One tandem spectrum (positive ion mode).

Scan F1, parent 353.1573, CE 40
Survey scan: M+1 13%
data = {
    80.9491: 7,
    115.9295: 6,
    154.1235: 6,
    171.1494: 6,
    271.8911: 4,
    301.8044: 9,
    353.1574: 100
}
The ion is C16H26NaO7+. This ion alone may not settle the call. RT 4.4 min.

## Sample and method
Instrument: Thermo Q Exactive HF hybrid Orbitrap
Run type: blank
Project: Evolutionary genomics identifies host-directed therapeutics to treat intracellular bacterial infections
